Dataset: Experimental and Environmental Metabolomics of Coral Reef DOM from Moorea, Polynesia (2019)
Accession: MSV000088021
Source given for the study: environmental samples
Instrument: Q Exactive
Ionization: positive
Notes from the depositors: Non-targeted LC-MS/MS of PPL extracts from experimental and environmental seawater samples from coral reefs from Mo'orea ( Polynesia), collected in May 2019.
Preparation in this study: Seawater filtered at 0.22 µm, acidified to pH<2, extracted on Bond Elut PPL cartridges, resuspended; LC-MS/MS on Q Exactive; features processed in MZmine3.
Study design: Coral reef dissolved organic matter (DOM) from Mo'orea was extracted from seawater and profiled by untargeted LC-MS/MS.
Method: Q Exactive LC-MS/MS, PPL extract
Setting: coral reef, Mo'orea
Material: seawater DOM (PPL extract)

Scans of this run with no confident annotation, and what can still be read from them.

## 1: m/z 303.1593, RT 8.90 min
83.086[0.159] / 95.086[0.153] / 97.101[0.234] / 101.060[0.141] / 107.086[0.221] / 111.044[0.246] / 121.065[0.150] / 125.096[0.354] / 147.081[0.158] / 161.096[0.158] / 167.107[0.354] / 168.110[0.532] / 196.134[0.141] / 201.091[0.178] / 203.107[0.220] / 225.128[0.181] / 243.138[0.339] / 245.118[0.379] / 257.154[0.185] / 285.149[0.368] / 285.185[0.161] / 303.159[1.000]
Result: Ion formula C18H23O4+; adduct and structure open.
Assigned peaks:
  303.159 precursor
  285.149 C18H21O3+
  257.154 C17H21O2+
  245.118 C15H17O3+
  243.138 C16H19O2+
  225.128 C16H17O+
  203.107 C13H15O2+
  201.091 C13H13O2+
  167.107 C10H15O2+
  161.096 C11H13O+
  147.081 C10H11O+
  125.096 C8H13O+
  121.065 C8H9O+
  111.044 C6H7O2+
  107.086 C8H11+
  101.060 C5H9O2+
  97.101 C7H13+
  95.086 C7H11+
  83.086 C6H11+

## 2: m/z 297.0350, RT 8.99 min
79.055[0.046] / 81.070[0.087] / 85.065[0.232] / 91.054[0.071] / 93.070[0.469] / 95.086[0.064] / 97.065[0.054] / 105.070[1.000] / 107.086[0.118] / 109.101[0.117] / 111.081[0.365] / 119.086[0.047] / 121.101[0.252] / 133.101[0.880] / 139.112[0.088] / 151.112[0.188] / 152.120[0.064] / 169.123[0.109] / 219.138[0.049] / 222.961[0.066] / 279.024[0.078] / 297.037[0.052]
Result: By mass alone: 95.086 C7H11+, 93.070 C7H9+, 91.054 C7H7+, 85.065 C5H9O+, 81.070 C6H9+. Candidate ion formulas, none certain: C14H14ClO3S+ (score 0.41, explains 81%). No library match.

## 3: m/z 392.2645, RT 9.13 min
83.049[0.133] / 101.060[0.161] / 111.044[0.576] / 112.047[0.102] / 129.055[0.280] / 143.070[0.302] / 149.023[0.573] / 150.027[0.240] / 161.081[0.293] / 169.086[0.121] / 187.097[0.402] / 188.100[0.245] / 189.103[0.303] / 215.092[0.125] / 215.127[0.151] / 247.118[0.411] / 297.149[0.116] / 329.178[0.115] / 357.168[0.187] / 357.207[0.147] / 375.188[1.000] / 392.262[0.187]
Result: By mass alone: 161.081 C7H13O4+, 143.070 C7H11O3+, 129.055 C6H9O3+, 111.044 C6H7O2+, 101.060 C5H9O2+, 83.049 C5H7O+. Formula: undetermined. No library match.
